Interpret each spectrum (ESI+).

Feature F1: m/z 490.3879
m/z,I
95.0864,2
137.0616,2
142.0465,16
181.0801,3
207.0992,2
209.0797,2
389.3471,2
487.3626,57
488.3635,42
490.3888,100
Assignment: Ion formula C28H53NNaO4+; adduct and structure open. This ion alone may not settle the call. Eluted at 9.6 min.

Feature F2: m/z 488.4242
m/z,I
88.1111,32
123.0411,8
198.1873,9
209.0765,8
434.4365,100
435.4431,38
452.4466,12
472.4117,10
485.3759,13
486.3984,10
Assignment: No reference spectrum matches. No confident formula. Neutral losses: HCl to 452.4466. Eluted at 9.9 min.

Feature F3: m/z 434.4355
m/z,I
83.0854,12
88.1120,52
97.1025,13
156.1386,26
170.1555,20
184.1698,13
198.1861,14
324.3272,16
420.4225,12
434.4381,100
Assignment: Tentative composition C29H56NO+. Eluted at 9.7 min.
Assigned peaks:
  83.0854 C6H11+
  88.1120 C5H14N+
  156.1386 C9H18NO+
  184.1698 C11H22NO+
  198.1861 C12H24NO+
  324.3272 C21H42NO+
  420.4225 C28H54NO+ (loss of CH2)
  434.4381 C29H56NO+ precursor

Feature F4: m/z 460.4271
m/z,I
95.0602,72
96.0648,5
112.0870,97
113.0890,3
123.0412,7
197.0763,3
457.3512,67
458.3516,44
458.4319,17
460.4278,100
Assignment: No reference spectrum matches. No confident formula. Small ions: 112.0870 C5H10N3+, 95.0602 C5H7N2+. Eluted at 11.5 min.

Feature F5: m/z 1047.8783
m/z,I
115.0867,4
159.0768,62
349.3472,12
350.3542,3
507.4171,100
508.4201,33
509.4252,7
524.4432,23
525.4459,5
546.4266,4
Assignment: C60H115N6O8+; most likely C30H57N3O4 as [2M+H]+. No structure assigned. This ion alone may not settle the call. Eluted at 9.3 min.
Assigned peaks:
  159.0768 C6H11N2O3+
  349.3472 C24H45O+

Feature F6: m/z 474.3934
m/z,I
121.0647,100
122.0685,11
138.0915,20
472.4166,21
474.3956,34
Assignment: C28H53NNaO3+; most likely C28H53NO3 as [M+Na]+. No structure assigned. This ion alone may not settle the call. Eluted at 10.0 min.
Assigned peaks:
  121.0647 C8H9O+
  138.0915 C8H12NO+
  474.3956 C28H53NNaO3+ precursor

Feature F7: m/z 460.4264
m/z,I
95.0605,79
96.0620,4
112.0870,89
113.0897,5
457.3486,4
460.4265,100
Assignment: C29H54N3O+; most likely C29H53N3O as [M+H]+. No structure assigned. A better scan would help confirm this. Eluted at 9.1 min.
Assigned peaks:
  95.0605 C5H7N2+
  112.0870 C5H10N3+
  460.4265 C29H54N3O+ precursor
Structure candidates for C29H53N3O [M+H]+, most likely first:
  C=CCCCCCCCCCCCCCCCCCCCCCC(=O)NCCc1ncc[nH]1 (in silico): 16%
  not listed: 84%

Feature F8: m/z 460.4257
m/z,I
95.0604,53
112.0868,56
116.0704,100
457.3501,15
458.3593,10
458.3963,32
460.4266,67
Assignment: C29H54N3O+; most likely C29H53N3O as [M+H]+. No structure assigned. Eluted at 10.3 min.

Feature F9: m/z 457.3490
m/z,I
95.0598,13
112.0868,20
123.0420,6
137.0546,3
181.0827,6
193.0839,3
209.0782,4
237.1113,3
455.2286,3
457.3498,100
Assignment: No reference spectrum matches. No confident formula. Small ions: 112.0868 C5H10N3+, 95.0598 C5H7N2+. Eluted at 12.0 min.

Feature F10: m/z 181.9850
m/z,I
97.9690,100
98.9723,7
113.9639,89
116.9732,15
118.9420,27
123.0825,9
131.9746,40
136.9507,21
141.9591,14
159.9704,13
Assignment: Reads as inorganic or metal-containing ion. Eluted at 12.8 min.

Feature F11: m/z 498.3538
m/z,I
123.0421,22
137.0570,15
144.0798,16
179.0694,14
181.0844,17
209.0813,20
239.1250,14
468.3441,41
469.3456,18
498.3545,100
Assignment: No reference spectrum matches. No confident formula. Neutral losses: CH2O to 468.3441. Eluted at 9.6 min.

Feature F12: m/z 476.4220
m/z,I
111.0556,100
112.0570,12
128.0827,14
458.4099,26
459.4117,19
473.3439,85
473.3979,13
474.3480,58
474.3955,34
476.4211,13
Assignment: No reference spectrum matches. No confident formula. Neutral losses: H2O to 458.4099. Small ions: 111.0556 C5H7N2O+. Eluted at 10.2 min.

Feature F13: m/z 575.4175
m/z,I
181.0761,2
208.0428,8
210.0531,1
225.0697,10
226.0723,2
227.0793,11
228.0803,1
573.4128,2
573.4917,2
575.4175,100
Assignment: C35H56N2NaO3+; most likely C35H56N2O3 as [M+Na]+. No structure assigned. This ion alone may not settle the call. Eluted at 10.1 min.
Assigned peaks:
  181.0761 C12H9N2+
  210.0531 C11H9NNaO2+
  227.0793 C11H12N2NaO2+
  575.4175 C35H56N2NaO3+ precursor

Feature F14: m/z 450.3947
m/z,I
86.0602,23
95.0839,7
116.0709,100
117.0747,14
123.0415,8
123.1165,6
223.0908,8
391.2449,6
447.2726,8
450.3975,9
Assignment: Tentative composition C28H52NO3+. Eluted at 10.0 min.
Assigned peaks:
  86.0602 C4H8NO+
  116.0709 C5H10NO2+
  123.1165 C9H15+
  450.3975 C28H52NO3+ precursor

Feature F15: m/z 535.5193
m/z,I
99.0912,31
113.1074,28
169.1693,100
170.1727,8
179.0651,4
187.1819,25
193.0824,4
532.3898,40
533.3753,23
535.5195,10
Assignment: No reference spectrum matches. No confident formula. Small ions: 113.1074 C6H13N2+, 99.0912 C5H11N2+. Eluted at 12.0 min.

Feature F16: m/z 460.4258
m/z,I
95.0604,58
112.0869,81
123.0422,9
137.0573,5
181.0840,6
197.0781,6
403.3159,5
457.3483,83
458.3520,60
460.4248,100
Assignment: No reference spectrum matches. No confident formula. Small ions: 112.0869 C5H10N3+, 95.0604 C5H7N2+. Eluted at 12.0 min.

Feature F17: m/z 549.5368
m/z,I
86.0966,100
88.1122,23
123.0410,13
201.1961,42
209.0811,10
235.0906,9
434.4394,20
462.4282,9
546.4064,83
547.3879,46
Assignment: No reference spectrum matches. No confident formula. Small ions: 88.1122 C5H14N+, 86.0966 C5H12N+. Eluted at 11.3 min.

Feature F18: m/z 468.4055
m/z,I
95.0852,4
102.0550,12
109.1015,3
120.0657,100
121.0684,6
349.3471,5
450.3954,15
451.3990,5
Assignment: Tentatively the lipid FA 24:1 amide of threonine (C28H53NO4, [M+H]+). Eluted at 9.6 min.
Assigned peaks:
  102.0550 C4H8NO2+
  120.0657 C4H10NO3+
  349.3471 C24H45O+
  450.3954 C28H52NO3+ (loss of H2O)

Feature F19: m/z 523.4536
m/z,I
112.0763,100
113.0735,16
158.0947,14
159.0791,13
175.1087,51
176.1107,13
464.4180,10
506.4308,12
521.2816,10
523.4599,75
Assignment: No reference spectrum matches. No confident formula. Small ions: 112.0763 C6H10NO+. Eluted at 9.6 min.

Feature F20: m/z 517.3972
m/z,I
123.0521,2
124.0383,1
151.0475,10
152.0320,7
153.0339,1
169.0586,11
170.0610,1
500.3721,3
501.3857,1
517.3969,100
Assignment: C29H54N2NaO4+; most likely C29H54N2O4 as [M+Na]+. No structure assigned. Class: Carboxylic acids and derivatives. This ion alone may not settle the call. Eluted at 9.3 min.
Assigned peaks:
  151.0475 C5H8N2NaO2+
  152.0320 C5H7NNaO3+
  169.0586 C5H10N2NaO3+
  500.3721 C29H51NNaO4+ (loss of NH3)
  517.3969 C29H54N2NaO4+ precursor

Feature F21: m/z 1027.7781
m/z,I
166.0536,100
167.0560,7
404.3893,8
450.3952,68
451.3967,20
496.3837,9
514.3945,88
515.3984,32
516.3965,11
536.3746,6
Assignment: C58H111N2O8S2+; most likely C29H55NO4S as [2M+H]+. No structure assigned. This ion alone may not settle the call. Eluted at 9.5 min.
Assigned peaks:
  166.0536 C5H12NO3S+
  404.3893 C27H50NO+
  450.3952 C28H52NO3+
  514.3945 C29H56NO4S+

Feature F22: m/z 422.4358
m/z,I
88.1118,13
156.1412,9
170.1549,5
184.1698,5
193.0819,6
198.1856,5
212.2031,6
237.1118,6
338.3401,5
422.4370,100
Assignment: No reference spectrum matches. No confident formula. Small ions: 170.1549 C10H20NO+, 88.1118 C5H14N+. Eluted at 11.0 min.

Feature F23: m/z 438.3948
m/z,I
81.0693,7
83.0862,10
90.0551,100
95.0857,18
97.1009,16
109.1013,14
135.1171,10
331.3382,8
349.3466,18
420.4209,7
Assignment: Tentatively the lipid FA 24:1 amide of alanine (C27H51NO3, [M+H]+). Eluted at 10.0 min.
Assigned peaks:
  81.0693 C6H9+
  83.0862 C6H11+
  90.0551 C3H8NO2+
  95.0857 C7H11+
  97.1009 C7H13+
  109.1013 C8H13+
  135.1171 C10H15+
  349.3466 C24H45O+ (loss of C3H7NO2)

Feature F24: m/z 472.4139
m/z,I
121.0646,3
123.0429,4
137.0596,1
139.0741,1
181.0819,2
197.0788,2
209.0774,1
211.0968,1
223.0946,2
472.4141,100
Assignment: Ion formula C29H55NNaO2+; adduct and structure open. This ion alone may not settle the call. Eluted at 10.4 min.

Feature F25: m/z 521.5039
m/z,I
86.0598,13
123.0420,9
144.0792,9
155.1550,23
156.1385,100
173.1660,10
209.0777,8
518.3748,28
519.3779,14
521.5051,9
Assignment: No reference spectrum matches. Candidate ion formulas, none certain: C33H65N2O2+, score 0.22. Small ions: 156.1385 C9H18NO+, 155.1550 C9H19N2+, 86.0598 C4H8NO+. Eluted at 11.0 min.

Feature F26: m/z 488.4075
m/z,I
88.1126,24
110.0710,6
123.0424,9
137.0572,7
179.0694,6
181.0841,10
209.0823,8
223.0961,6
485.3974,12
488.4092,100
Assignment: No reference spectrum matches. No confident formula. Small ions: 110.0710 C5H8N3+, 88.1126 C5H14N+. Eluted at 10.0 min.

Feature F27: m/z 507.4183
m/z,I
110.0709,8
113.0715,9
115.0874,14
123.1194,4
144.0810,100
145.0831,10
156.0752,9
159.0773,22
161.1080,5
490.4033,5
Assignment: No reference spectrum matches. Candidate ion formulas, none certain: C30H55N2O4+, score 0.46. Small ions: 161.1080 C10H13N2+, 144.0810 C10H10N+, 115.0874 C5H11N2O+, 113.0715 C5H9N2O+, 110.0709 C5H8N3+. Eluted at 9.3 min.

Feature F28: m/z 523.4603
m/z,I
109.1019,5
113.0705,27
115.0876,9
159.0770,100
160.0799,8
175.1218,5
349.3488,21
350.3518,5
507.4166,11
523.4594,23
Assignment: Tentative composition C30H59N4O3+. Eluted at 9.3 min.
Assigned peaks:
  109.1019 C8H13+
  113.0705 C5H9N2O+
  115.0876 C5H11N2O+
  159.0770 C6H11N2O3+
  349.3488 C24H45O+
  523.4594 C30H59N4O3+ precursor

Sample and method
Acquired on: maXis
Study design: Crude synthetic mixtures of N-acyl amides, made with fatty acids of different chain lengths and unsaturation, were analysed by LC-MS/MS. The spectra serve as reference standards for reverse metabolomics searches of public datasets. There is no biological comparison.
Run details: material: synthetic N-acyl amide mixture from C24:1 fatty acid; run type: standard; method: LC-MS/MS positive mode, maXis Q-ToF
Data set: Synthetic mixtures of acyl amides
